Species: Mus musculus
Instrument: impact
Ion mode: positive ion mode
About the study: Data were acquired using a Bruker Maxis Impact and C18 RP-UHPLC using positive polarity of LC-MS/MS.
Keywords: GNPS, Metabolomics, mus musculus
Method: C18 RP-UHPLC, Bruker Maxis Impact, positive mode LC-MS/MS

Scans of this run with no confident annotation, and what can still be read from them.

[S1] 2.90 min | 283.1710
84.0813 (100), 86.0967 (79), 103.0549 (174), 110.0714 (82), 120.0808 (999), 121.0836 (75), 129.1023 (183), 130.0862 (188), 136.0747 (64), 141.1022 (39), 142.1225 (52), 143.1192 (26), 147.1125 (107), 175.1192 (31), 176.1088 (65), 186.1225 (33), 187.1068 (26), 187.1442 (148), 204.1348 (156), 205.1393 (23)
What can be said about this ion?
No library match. No formula scored well. Small ions: 103.0549 C8H7+.

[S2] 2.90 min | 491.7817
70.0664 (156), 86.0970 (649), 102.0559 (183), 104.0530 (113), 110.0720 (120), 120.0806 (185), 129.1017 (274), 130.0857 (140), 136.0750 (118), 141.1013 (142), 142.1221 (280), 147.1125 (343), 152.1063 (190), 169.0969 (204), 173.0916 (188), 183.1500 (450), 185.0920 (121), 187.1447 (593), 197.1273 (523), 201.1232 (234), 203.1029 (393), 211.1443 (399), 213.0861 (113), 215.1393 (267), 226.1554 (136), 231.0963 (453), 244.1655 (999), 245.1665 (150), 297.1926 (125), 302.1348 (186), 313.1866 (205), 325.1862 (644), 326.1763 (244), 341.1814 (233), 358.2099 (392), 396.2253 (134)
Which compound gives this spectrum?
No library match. No formula scored well. Small ions: 173.0916 C7H13N2O3+, 86.0970 C5H12N+.

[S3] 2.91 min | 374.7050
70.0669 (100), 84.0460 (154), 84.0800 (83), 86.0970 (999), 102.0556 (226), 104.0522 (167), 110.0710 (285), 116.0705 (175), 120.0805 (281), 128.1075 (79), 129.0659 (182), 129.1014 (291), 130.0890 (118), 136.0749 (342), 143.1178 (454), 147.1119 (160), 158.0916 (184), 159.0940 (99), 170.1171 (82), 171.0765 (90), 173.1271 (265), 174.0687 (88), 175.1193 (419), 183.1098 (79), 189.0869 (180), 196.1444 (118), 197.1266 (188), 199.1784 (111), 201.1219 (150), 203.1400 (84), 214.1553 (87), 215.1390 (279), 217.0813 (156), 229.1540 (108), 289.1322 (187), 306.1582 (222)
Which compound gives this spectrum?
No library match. No formula scored well. Small ions: 171.0765 C7H11N2O3+, 158.0916 C6H12N3O2+, 143.1178 C7H15N2O+, 129.0659 C5H9N2O2+, 128.1075 C7H14NO+, 116.0705 C5H10NO2+, 110.0710 C5H8N3+, 102.0556 C4H8NO2+, 86.0970 C5H12N+, 84.0800 C5H10N+.

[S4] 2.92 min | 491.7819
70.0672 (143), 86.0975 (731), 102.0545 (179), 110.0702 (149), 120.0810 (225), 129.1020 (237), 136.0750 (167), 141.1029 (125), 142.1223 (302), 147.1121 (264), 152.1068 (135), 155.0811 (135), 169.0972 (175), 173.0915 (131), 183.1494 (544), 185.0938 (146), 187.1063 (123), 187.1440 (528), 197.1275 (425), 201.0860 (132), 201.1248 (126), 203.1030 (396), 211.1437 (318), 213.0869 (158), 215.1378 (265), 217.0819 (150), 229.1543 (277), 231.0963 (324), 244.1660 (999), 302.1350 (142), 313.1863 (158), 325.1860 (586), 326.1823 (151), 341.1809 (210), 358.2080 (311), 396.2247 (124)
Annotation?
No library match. No formula scored well. Small ions: 173.0915 C7H13N2O3+, 169.0972 C8H13N2O2+, 152.1068 C9H14NO+, 141.1029 C7H13N2O+, 102.0545 C4H8NO2+.

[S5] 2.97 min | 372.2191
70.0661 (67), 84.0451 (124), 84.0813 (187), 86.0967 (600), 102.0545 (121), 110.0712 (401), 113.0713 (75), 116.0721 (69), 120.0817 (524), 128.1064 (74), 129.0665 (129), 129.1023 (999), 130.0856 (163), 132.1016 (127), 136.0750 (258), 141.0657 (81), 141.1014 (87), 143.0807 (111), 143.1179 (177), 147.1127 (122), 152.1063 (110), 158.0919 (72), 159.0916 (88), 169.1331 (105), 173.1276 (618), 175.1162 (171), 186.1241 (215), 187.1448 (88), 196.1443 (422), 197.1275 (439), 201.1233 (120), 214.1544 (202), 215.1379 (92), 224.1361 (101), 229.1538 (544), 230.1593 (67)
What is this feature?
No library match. No formula scored well. Small ions: 159.0916 C10H11N2+, 158.0919 C6H12N3O2+, 143.1179 C7H15N2O+, 143.0807 C6H11N2O2+, 141.0657 C6H9N2O2+, 113.0713 C5H9N2O+, 110.0712 C5H8N3+, 102.0545 C4H8NO2+, 86.0967 C5H12N+, 84.0813 C5H10N+, 84.0451 C4H6NO+.

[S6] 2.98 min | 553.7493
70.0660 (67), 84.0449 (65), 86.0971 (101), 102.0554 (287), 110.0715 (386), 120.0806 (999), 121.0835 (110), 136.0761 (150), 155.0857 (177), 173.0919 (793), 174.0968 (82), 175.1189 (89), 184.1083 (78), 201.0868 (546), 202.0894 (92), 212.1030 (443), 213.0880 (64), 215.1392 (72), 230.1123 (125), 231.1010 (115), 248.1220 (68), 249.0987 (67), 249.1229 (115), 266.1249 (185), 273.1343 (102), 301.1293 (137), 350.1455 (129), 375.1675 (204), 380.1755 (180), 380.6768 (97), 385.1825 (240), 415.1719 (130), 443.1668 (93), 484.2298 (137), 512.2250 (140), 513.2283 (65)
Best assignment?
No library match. No formula scored well. Small ions: 173.0919 C7H13N2O3+, 155.0857 C12H11+, 102.0554 C4H8NO2+, 86.0971 C5H12N+, 84.0449 C4H6NO+.

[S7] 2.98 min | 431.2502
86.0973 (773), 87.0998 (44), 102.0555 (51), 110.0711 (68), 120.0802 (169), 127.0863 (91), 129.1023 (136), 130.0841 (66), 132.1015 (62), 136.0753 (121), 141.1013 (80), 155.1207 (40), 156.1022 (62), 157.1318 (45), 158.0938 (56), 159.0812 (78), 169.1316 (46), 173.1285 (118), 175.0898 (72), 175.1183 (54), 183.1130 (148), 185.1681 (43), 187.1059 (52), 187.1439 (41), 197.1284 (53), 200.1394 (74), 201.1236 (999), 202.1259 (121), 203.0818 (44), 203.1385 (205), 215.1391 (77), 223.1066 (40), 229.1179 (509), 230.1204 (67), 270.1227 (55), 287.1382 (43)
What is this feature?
Ion C19H35N4O7+, likely [M+H]+ of C19H34N4O7; structure open.
Fragment ions: m/z 86.0973 C5H12N+ | m/z 102.0555 C4H8NO2+ | m/z 110.0711 C5H8N3+ | m/z 127.0863 C6H11N2O+ | m/z 132.1015 C6H14NO2+ | m/z 141.1013 C7H13N2O+ | m/z 156.1022 C8H14NO2+ | m/z 159.0812 C11H11O+ | m/z 173.1285 C8H17N2O2+ | m/z 183.1130 C9H15N2O2+ | m/z 187.1439 C9H19N2O2+ | m/z 197.1284 C10H17N2O2+ | m/z 200.1394 C9H18N3O2+ | m/z 201.1236 C9H17N2O3+ | m/z 203.0818 C11H11N2O2+ | m/z 203.1385 C9H19N2O3+ | m/z 215.1391 C10H19N2O3+ | m/z 223.1066 C11H15N2O3+ | m/z 229.1179 C10H17N2O4+ | m/z 287.1382 C16H19N2O3+

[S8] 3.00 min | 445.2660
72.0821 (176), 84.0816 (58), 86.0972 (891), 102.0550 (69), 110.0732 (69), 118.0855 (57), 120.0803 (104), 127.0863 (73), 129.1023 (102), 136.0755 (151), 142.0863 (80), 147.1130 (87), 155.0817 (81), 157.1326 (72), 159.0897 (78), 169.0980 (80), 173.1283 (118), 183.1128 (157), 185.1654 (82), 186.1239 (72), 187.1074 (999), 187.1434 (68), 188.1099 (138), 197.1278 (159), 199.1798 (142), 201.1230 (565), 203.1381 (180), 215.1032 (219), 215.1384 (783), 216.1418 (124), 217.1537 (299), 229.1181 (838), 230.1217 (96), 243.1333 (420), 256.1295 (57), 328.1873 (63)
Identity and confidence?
Ion C20H37N4O7+, likely [M+H]+ of C20H36N4O7; structure open.
Fragment ions: m/z 84.0816 C5H10N+ | m/z 86.0972 C5H12N+ | m/z 102.0550 C4H8NO2+ | m/z 118.0855 C5H12NO2+ | m/z 127.0863 C6H11N2O+ | m/z 142.0863 C7H12NO2+ | m/z 155.0817 C7H11N2O2+ | m/z 157.1326 C8H17N2O+ | m/z 169.0980 C8H13N2O2+ | m/z 173.1283 C8H17N2O2+ | m/z 183.1128 C9H15N2O2+ | m/z 185.1654 C10H21N2O+ | m/z 186.1239 C8H16N3O2+ | m/z 187.1074 C8H15N2O3+ | m/z 187.1434 C9H19N2O2+ | m/z 197.1278 C10H17N2O2+ | m/z 199.1798 C11H23N2O+ | m/z 201.1230 C9H17N2O3+ | m/z 203.1381 C9H19N2O3+ | m/z 215.1032 C9H15N2O4+ | m/z 215.1384 C10H19N2O3+ | m/z 217.1537 C10H21N2O3+ | m/z 229.1181 C10H17N2O4+ | m/z 243.1333 C11H19N2O4+ | m/z 256.1295 C11H18N3O4+ | m/z 328.1873 C15H26N3O5+

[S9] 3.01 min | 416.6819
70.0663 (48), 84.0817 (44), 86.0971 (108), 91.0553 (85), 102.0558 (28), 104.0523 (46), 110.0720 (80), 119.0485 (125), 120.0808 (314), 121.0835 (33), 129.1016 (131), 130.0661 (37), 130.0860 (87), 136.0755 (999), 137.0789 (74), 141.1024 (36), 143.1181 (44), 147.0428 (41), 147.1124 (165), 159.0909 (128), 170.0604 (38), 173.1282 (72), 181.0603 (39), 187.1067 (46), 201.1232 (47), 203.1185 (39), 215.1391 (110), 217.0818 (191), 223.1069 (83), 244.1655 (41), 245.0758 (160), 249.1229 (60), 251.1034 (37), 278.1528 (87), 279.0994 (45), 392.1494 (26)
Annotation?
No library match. No formula scored well. Small ions: 159.0909 C10H11N2+, 86.0971 C5H12N+.

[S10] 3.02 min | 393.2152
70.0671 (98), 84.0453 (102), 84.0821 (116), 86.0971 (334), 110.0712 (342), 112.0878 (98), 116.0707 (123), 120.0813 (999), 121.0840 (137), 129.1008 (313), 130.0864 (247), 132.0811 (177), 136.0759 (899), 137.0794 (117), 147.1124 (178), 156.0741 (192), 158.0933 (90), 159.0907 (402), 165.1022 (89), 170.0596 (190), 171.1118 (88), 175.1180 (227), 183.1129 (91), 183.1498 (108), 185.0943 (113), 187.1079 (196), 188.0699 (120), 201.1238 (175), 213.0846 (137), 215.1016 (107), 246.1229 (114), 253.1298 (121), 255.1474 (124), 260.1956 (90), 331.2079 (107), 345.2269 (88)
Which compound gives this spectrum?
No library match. No formula scored well. Small ions: 165.1022 C9H13N2O+, 132.0811 C9H10N+, 130.0864 C6H12NO2+, 116.0707 C5H10NO2+, 110.0712 C5H8N3+, 86.0971 C5H12N+.

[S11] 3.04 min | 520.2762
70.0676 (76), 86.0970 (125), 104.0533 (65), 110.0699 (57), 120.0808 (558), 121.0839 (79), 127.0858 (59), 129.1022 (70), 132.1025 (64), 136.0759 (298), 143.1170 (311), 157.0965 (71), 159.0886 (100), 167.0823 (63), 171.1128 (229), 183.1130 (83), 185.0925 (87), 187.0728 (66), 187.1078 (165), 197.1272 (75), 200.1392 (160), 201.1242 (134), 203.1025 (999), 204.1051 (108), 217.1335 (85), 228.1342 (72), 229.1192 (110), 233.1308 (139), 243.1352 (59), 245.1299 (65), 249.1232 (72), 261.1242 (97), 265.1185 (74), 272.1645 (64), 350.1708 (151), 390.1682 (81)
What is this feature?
Ion C25H38N5O7+, likely [M+H]+ of C25H37N5O7; structure open. Class: Polypeptides. A better scan would help confirm this.
Fragment ions: m/z 86.0970 C5H12N+ | m/z 127.0858 C6H11N2O+ | m/z 132.1025 C6H14NO2+ | m/z 143.1170 C7H15N2O+ | m/z 157.0965 C7H13N2O2+ | m/z 167.0823 C8H11N2O2+ | m/z 171.1128 C8H15N2O2+ | m/z 183.1130 C9H15N2O2+ | m/z 185.0925 C8H13N2O3+ | m/z 187.1078 C8H15N2O3+ | m/z 200.1392 C9H18N3O2+ | m/z 203.1025 C8H15N2O4+ | m/z 217.1335 C13H17N2O+ | m/z 228.1342 C10H18N3O3+ | m/z 229.1192 C10H17N2O4+ | m/z 249.1232 C13H17N2O3+ | m/z 261.1242 C14H17N2O3+ | m/z 265.1185 C13H17N2O4+ | m/z 272.1645 C17H22NO2+ | m/z 350.1708 C17H24N3O5+

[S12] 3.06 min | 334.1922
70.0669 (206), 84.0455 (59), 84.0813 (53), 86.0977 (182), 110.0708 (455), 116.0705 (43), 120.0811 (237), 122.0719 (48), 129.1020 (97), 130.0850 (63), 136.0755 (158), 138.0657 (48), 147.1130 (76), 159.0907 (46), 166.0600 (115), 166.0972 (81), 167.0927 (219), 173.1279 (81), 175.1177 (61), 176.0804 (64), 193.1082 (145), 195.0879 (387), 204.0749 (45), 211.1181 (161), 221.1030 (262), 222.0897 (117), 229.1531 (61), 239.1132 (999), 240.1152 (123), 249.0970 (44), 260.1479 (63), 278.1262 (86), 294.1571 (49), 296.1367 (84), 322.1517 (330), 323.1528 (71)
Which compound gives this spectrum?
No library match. No formula scored well. Small ions: 110.0708 C5H8N3+, 84.0813 C5H10N+.

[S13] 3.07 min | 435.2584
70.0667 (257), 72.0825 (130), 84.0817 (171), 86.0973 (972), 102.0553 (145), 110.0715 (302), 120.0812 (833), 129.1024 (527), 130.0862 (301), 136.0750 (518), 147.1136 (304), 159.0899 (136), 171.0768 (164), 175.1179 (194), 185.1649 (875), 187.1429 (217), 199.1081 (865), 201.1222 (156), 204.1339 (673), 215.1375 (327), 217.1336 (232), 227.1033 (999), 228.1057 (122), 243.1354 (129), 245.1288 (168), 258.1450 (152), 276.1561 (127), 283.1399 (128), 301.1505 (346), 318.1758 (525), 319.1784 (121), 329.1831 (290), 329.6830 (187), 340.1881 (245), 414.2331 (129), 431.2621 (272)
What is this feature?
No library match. No formula scored well. Small ions: 130.0862 C6H12NO2+, 102.0553 C4H8NO2+.

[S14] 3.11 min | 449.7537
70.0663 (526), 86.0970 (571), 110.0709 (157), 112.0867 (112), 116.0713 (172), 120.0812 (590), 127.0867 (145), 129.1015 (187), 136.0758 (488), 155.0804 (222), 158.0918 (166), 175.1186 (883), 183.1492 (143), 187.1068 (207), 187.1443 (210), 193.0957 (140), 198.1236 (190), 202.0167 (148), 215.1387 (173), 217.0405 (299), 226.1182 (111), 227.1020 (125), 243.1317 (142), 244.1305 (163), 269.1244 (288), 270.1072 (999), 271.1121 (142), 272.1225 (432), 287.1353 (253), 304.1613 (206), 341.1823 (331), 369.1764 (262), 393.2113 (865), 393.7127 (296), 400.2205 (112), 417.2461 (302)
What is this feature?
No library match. No formula scored well. Small ions: 158.0918 C6H12N3O2+, 127.0867 C6H11N2O+, 116.0713 C5H10NO2+, 112.0867 C5H10N3+, 110.0709 C5H8N3+, 86.0970 C5H12N+.

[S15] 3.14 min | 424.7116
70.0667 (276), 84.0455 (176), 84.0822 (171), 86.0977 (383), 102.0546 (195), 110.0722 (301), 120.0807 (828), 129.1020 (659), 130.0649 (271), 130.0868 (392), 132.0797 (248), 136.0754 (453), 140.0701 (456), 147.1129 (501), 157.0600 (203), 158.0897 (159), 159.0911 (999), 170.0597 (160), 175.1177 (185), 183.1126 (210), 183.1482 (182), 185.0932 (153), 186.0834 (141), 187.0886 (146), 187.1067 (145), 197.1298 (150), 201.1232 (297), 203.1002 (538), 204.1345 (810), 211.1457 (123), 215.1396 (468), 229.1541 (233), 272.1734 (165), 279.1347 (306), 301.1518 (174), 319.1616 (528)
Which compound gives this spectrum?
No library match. No formula scored well. Small ions: 159.0911 C10H11N2+, 157.0600 C6H9N2O3+, 130.0868 C6H12NO2+, 130.0649 C9H8N+, 102.0546 C4H8NO2+.

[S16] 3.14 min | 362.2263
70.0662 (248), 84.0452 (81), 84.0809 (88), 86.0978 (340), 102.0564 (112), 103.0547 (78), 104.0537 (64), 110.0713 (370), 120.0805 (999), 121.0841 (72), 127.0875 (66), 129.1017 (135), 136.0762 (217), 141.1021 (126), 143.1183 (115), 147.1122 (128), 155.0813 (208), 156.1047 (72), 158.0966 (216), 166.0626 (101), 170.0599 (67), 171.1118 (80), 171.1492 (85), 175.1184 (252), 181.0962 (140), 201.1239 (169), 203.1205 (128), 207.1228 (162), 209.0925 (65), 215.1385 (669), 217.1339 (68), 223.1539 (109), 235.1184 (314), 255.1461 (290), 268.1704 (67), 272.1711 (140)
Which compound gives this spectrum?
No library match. No formula scored well. Small ions: 171.1492 C9H19N2O+, 158.0966 C11H12N+, 155.0813 C7H11N2O2+, 143.1183 C7H15N2O+, 141.1021 C7H13N2O+, 110.0713 C5H8N3+, 103.0547 C8H7+, 84.0809 C5H10N+.
